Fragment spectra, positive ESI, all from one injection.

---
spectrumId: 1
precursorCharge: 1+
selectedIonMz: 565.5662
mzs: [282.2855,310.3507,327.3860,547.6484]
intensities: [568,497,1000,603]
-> Ion formula probably C36H73N2O2+. A better scan would help confirm this. Much of the strong signal is not assigned to this ion. Retention time: 22.8 min.

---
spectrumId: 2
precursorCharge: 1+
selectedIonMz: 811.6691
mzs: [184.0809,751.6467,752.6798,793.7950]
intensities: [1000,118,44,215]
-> Ion formula probably C47H92N2O6P+. A better scan would help confirm this. Retention time: 22.4 min.

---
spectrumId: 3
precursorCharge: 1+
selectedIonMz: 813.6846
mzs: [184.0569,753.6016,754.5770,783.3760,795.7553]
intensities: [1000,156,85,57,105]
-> Ion formula probably C47H94N2O6P+. A better scan would help confirm this. Much of the strong signal is not assigned to this ion. Retention time: 22.6 min.

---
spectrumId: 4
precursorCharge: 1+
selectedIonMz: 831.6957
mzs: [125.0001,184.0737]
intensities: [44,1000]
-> Likely formula C47H95N2O7P ([M+H]+, ion C47H96N2O7P+). Retention time: 22.5 min.

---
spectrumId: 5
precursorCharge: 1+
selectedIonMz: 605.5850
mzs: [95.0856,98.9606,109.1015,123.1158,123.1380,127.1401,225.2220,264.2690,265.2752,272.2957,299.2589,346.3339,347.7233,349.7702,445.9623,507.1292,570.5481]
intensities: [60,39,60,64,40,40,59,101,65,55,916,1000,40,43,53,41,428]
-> Reads as inorganic or metal-containing ion. A better scan would help confirm this. Retention time: 22.7 min.

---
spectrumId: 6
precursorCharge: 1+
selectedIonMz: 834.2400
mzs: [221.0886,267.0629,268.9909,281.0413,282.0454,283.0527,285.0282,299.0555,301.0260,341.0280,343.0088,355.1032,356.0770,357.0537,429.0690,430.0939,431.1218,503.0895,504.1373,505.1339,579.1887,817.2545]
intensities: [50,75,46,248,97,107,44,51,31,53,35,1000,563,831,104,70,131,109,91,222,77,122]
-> Reads as siloxane background ion. A better scan would help confirm this. Retention time: 23.5 min.

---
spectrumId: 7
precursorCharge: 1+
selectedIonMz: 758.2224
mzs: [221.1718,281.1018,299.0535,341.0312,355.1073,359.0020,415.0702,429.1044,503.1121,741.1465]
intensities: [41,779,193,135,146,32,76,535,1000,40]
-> Reads as siloxane background ion. A better scan would help confirm this. Retention time: 22.7 min.

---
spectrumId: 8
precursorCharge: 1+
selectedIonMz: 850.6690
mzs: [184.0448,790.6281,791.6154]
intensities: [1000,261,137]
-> Ion formula C50H93NO7P+; adduct and structure open. A better scan would help confirm this. Retention time: 23.1 min.

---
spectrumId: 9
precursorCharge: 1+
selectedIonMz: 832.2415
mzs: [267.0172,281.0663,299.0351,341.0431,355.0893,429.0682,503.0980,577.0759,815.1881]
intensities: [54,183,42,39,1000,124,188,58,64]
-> Reads as siloxane background ion. A better scan would help confirm this. Retention time: 23.6 min.

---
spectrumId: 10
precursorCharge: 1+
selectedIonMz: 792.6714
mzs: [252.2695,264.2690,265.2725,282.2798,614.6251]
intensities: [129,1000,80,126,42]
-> Probably HexCer 42:2;O2, C48H91NO8, as [M+H-H2O]+. Retention time: 23.5 min.

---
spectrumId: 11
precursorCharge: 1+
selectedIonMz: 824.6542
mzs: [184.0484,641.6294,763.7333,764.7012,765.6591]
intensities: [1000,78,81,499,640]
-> Ion formula probably C48H91NO7P+. A better scan would help confirm this. Retention time: 22.7 min.

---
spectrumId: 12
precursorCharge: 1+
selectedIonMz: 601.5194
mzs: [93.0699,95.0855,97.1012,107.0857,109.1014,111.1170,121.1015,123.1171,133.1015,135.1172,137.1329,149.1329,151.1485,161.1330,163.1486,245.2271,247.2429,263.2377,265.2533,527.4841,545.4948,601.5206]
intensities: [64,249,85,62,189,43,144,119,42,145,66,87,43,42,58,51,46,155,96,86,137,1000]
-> Ion formula probably C39H69O4+. Retention time: 22.5 min.

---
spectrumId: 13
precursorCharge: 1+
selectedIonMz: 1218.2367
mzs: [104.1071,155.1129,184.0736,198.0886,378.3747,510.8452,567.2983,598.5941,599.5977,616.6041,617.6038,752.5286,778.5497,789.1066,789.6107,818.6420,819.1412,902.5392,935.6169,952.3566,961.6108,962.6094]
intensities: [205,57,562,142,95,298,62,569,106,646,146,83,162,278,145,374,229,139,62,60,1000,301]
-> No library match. No formula scored well. By mass alone: 104.1071 C5H14NO+. Commonly read as 104.1071 (choline), though other structures fit. Retention time: 22.8 min.

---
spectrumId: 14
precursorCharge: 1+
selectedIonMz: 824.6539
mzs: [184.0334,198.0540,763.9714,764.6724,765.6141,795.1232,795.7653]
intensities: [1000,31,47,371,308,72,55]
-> Ion formula probably C48H91NO7P+. A better scan would help confirm this. Retention time: 23.1 min.

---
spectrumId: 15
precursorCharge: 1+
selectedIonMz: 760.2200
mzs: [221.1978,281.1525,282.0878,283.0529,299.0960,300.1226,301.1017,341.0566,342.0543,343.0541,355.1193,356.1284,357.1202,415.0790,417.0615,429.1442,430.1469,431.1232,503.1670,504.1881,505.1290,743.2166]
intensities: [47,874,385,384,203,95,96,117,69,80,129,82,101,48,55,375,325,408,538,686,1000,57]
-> Reads as siloxane background ion. A better scan would help confirm this. Retention time: 22.7 min.

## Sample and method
Acquired on: LTQ Velos ETD
Preparation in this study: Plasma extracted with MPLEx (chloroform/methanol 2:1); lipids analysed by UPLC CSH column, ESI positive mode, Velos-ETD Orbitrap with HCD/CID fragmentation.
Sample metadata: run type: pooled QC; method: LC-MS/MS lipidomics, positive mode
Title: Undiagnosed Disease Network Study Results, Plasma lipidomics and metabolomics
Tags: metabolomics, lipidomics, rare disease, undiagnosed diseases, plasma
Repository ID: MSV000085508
